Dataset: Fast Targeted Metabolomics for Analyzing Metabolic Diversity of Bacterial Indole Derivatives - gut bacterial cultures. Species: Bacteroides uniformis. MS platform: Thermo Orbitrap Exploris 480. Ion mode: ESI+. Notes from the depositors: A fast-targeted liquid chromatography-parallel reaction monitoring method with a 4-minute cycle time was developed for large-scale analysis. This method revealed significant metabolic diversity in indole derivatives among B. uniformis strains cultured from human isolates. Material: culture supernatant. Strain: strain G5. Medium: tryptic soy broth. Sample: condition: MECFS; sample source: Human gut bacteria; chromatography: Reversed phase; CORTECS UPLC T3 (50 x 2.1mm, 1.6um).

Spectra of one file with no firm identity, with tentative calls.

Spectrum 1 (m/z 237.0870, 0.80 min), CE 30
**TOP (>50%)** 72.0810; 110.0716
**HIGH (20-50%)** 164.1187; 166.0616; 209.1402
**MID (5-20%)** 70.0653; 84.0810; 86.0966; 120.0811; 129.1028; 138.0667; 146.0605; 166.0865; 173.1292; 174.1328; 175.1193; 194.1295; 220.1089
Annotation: Composition C11H13N2O4+; not identified further. A better scan would help confirm this.

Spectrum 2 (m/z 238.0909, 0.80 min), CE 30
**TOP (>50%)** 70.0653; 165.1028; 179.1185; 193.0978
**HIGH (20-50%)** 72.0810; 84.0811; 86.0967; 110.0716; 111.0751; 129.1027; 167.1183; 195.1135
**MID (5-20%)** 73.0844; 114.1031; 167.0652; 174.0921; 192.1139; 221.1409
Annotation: Small ions: 167.1183 C9H15N2O+, 114.1031 C5H12N3+, 110.0716 C5H8N3+, 86.0967 C5H12N+, 84.0811 C5H10N+, 72.0810 C4H10N+, 70.0653 C4H8N+. Commonly read as 110.0716 (histidine immonium), 86.0967 (leucine or isoleucine immonium), 84.0811 (lysine or pipecolate immonium), though other structures fit.

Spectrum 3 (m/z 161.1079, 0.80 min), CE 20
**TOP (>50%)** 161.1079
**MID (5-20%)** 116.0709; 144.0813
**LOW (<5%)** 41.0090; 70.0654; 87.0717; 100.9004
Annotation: C10H13N2+; most likely C10H12N2 as [M+H]+. No structure assigned. A better scan would help confirm this. Confidence 0.72.
Ranked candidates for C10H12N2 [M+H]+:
Tryptamine, NCCc1c[nH]c2ccccc12 (0.15)
(2-methyl-3H-indol-5-yl)methanamine, CC1=Nc2ccc(CN)cc2C1 (0.04)
something else (0.81)
Fragment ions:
70.0654 C4H8N+
144.0813 C10H10N+
161.1079 C10H13N2+ precursor

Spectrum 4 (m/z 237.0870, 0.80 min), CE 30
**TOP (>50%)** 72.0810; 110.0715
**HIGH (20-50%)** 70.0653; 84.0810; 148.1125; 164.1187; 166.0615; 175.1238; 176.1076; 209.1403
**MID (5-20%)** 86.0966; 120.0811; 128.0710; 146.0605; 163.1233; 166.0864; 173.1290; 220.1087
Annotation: Composition C11H13N2O4+; not identified further. A better scan would help confirm this.

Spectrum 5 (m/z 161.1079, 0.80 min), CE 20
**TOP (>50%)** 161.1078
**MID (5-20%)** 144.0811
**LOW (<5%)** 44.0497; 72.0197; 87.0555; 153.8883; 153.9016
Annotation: C10H13N2+; most likely C10H12N2 as [M+H]+. No structure assigned. A better scan would help confirm this. Confidence 0.72.
Ranked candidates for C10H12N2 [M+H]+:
Tryptamine, NCCc1c[nH]c2ccccc12 (0.15)
(2-methyl-3H-indol-5-yl)methanamine, CC1=Nc2ccc(CN)cc2C1 (0.04)
something else (0.81)
Fragment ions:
44.0497 C2H6N+
144.0811 C10H10N+
161.1078 C10H13N2+ precursor

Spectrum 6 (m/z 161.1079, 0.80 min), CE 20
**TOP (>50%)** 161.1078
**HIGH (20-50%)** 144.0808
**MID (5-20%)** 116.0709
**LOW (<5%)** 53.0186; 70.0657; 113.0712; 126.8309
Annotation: C10H13N2+; most likely C10H12N2 as [M+H]+. No structure assigned. Confidence 0.73.
Ranked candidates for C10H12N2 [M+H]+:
Tryptamine, NCCc1c[nH]c2ccccc12 (0.17)
(2-methyl-3H-indol-5-yl)methanamine, CC1=Nc2ccc(CN)cc2C1 (0.05)
something else (0.78)
Fragment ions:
70.0657 C4H8N+
144.0808 C10H10N+
161.1078 C10H13N2+ precursor

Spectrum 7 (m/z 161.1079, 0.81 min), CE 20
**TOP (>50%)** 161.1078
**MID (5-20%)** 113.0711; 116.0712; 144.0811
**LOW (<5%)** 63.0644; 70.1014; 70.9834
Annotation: C10H13N2+; most likely C10H12N2 as [M+H]+. No structure assigned.

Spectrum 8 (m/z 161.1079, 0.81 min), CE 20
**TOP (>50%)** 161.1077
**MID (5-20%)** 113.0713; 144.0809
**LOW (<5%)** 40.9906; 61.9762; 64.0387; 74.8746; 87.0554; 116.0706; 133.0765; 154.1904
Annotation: Ion formula probably C10H13N2+. A better scan would help confirm this.
